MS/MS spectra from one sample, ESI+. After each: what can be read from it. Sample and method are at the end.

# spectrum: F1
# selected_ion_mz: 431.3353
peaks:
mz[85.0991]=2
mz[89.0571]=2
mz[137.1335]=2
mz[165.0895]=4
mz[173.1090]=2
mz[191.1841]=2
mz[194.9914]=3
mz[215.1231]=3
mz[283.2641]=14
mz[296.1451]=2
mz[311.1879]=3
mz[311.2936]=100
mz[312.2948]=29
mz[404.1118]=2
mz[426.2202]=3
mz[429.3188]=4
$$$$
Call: [M+H]+ of C24H46O6; a weak lead is 2-[2-(2-octadecanoyloxyethoxy)ethoxy]acetic acid, CCCCCCCCCCCCCCCCCC(=O)OCCOCCOCC(=O)O or something close to it. (p = 0.58). Observed at 8.0 min.
Candidates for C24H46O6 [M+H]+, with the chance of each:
- 2-[2-(2-octadecanoyloxyethoxy)ethoxy]acetic acid, CCCCCCCCCCCCCCCCCC(=O)OCCOCCOCC(=O)O 0.58
- Sorbitan stearate, CCCCCCCCCCCCCCCCCC(=O)OCC(O)C1OCC(O)C1O 0.13
- other 0.29
Annotated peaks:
- 283.2641: C18H35O2+
- 311.2936: C20H39O2+

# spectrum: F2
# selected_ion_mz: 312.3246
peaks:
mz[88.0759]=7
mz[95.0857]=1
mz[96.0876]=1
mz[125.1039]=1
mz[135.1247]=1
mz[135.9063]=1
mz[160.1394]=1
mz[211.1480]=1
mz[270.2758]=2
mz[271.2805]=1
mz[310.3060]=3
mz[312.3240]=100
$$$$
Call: Ion formula C20H42NO+; adduct and structure open. This scan alone may not settle the call. Observed at 8.0 min.

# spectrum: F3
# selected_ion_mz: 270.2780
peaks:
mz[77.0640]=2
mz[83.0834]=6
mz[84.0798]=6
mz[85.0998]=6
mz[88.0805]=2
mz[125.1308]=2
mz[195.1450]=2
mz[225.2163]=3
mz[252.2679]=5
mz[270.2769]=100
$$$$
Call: Ion formula C17H36NO+; adduct and structure open. Observed at 8.0 min.

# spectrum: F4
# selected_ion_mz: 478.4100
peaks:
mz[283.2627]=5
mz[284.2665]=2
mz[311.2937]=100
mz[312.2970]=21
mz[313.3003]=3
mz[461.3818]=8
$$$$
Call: Ion formula C26H56NO6+; adduct and structure open. Some main peaks are unassigned, so the spectrum may be mixed. Observed at 8.1 min.

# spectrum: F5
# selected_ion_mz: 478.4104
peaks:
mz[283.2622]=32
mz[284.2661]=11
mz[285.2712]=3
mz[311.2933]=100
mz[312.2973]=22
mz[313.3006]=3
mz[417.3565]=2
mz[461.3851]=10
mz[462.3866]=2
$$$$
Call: Ion formula C26H56NO6+; adduct and structure open. Some main peaks are unassigned, so the spectrum may be mixed. Observed at 8.1 min.

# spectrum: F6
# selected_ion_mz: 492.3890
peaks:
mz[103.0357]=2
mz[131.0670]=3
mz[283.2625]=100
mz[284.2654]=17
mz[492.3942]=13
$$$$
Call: [M+NH4]+ of C26H50O7; probably 2-[2-[2-(2-octadecanoyloxyethoxy)ethoxy]ethoxy]acetic acid, CCCCCCCCCCCCCCCCCC(=O)OCCOCCOCCOCC(=O)O or a near isomer. This scan alone may not settle the call. (p = 0.72). Observed at 8.2 min.
Candidates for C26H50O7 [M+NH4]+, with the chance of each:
- 2-[2-[2-(2-octadecanoyloxyethoxy)ethoxy]ethoxy]acetic acid, CCCCCCCCCCCCCCCCCC(=O)OCCOCCOCCOCC(=O)O 0.72
- other 0.28
Annotated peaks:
- 283.2625: C18H35O2+
- 492.3942: C26H54NO7+ (precursor)

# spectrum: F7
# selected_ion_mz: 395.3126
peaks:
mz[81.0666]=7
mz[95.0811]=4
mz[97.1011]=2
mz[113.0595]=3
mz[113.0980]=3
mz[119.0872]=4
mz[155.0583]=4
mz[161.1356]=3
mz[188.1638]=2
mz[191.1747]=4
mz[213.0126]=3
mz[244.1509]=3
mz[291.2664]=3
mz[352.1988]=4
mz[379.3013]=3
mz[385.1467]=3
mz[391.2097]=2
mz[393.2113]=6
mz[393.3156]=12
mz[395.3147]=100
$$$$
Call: Best ion formula, uncertain: C24H43O4+. This scan alone may not settle the call. Observed at 8.2 min.

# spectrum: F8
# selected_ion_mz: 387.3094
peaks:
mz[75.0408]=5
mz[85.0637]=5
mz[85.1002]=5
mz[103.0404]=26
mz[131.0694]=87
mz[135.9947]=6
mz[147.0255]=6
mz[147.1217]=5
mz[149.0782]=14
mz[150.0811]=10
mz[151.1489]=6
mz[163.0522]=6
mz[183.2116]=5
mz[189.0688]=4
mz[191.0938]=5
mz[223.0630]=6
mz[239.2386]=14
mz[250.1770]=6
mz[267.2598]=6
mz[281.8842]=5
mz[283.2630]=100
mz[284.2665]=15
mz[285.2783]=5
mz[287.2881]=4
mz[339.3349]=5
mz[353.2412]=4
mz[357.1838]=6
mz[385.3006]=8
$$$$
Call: Best ion formula, uncertain: C22H43O5+. (p = 0.60). Observed at 8.3 min.
Annotated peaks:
- 85.0637: C5H9O+
- 85.1002: C6H13+
- 131.0694: C6H11O3+
- 283.2630: C18H35O2+
- 285.2783: C18H37O2+

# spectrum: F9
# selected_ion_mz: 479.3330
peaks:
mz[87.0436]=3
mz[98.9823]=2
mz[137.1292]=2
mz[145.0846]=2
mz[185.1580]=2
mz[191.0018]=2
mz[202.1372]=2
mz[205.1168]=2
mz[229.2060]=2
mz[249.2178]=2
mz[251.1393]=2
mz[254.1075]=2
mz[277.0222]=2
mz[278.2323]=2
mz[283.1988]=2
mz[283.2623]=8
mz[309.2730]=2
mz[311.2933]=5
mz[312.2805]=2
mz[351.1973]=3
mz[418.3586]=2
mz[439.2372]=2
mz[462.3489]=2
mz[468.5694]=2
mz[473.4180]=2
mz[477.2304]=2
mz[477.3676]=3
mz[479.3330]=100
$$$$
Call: Best ion formula, uncertain: C26H48NaO6+. This ion alone may not settle the call. Observed at 8.3 min.

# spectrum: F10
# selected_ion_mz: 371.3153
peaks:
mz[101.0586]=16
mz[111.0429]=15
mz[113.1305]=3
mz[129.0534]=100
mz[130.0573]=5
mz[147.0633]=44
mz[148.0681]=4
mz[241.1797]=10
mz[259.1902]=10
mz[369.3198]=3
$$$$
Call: [M+H]+ of C22H42O4, probably Di(2-ethylhexyl) adipate, CCCCC(CC)COC(=O)CCCCC(=O)OCC(CC)CCCC. (p = 0.71). Observed at 8.3 min.
Candidates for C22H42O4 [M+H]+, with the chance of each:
- Di(2-ethylhexyl) adipate, CCCCC(CC)COC(=O)CCCCC(=O)OCC(CC)CCCC 0.71
- bis(2,2,4-trimethylpentyl) hexanedioate, CC(C)CC(C)(C)COC(=O)CCCCC(=O)OCC(C)(C)CC(C)C 0.05
- Dioctyl adipate, CCCCCCCCOC(=O)CCCCC(=O)OCCCCCCCC 0.04
- other 0.20
Annotated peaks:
- 101.0586: C5H9O2+
- 111.0429: C6H7O2+
- 129.0534: C6H9O3+
- 241.1797: C14H25O3+ from *C(=O)CCCCC(=O)OCC(CC)CCCC
- 259.1902: C14H27O4+ from *OC(=O)CCCCC(=O)OCC(CC)CCCC

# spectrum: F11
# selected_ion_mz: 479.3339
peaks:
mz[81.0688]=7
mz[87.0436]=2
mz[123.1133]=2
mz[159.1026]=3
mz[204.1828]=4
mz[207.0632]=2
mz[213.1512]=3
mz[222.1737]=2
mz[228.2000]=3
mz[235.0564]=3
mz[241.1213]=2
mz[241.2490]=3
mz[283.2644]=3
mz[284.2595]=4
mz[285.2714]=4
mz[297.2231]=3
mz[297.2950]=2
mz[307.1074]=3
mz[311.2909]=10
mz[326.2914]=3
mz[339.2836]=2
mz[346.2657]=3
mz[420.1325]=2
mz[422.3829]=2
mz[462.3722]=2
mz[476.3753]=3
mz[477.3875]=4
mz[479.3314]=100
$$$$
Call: Best ion formula, uncertain: C26H48NaO6+. This ion alone may not settle the call. Observed at 8.3 min.

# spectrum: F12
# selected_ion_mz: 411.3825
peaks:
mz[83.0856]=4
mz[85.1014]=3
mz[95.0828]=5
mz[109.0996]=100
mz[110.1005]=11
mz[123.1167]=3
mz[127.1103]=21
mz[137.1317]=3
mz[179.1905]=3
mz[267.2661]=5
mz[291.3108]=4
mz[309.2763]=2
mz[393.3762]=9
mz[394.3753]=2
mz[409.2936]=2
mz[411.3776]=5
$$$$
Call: Best ion formula, uncertain: C26H51O3+. This scan alone may not settle the call. Some main peaks are unassigned, so the spectrum may be mixed. Observed at 8.3 min.

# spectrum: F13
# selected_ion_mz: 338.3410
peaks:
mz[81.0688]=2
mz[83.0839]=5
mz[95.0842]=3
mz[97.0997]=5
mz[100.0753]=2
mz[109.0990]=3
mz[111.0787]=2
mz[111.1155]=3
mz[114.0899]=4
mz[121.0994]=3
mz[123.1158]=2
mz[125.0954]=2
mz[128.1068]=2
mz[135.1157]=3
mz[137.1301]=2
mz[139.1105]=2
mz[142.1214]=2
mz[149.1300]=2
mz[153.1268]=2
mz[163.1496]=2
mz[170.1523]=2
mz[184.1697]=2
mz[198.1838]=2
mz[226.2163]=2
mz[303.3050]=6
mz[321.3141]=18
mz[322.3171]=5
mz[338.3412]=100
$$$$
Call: A weak lead: FA 22:1 amide, C22H43NO, [M+H]+. This scan alone may not settle the call. (p = 0.52). Observed at 8.3 min.
Annotated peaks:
- 81.0688: C6H9+
- 100.0753: C5H10NO+
- 123.1158: C9H15+
- 125.0954: C8H13O+
- 128.1068: C7H14NO+
- 135.1157: C10H15+
- 139.1105: C9H15O+
- 142.1214: C8H16NO+
- 153.1268: C10H17O+
- 184.1697: C11H22NO+
- 198.1838: C12H24NO+
- 226.2163: C14H28NO+
- 303.3050: C22H39+ loss of H2O + NH3
- 321.3141: C22H41O+ loss of NH3
- 338.3412: C22H44NO+ (precursor)

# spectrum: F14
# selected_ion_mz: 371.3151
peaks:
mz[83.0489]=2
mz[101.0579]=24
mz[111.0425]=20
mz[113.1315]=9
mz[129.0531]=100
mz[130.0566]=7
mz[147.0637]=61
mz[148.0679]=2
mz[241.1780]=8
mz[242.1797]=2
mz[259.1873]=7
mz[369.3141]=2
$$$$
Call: Ion formula C22H43O4+; adduct and structure open. This scan alone may not settle the call. Some main peaks are unassigned, so the spectrum may be mixed. Observed at 8.3 min.

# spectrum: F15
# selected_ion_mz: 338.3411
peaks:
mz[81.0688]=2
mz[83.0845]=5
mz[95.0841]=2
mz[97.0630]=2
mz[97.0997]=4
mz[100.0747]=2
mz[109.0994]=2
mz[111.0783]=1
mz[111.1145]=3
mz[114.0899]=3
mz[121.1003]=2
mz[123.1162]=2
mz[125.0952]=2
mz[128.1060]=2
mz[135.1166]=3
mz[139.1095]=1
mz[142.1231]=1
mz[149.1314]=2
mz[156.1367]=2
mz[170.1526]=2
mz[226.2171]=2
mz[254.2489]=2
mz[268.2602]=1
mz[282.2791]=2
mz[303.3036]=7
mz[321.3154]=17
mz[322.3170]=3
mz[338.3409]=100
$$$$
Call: A weak lead: FA 22:1 amide, C22H43NO, [M+H]+. (p = 0.51). Observed at 8.3 min.
Annotated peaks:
- 81.0688: C6H9+
- 83.0845: C6H11+
- 100.0747: C5H10NO+
- 121.1003: C9H13+
- 123.1162: C9H15+
- 125.0952: C8H13O+
- 128.1060: C7H14NO+
- 135.1166: C10H15+
- 142.1231: C8H16NO+
- 149.1314: C11H17+
- 170.1526: C10H20NO+
- 226.2171: C14H28NO+
- 254.2489: C16H32NO+ loss of C6H12
- 282.2791: C18H36NO+ loss of C4H8
- 303.3036: C22H39+ loss of H2O + NH3
- 321.3154: C22H41O+ loss of NH3
- 338.3409: C22H44NO+ (precursor)

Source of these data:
Sample origin: Homo sapiens
Instrument: maXis
Study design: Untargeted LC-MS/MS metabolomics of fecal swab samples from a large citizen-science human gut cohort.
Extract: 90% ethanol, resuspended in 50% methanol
Material: feces
Clinical group: healthy
Data set: AmericanGut3K dataset
MassIVE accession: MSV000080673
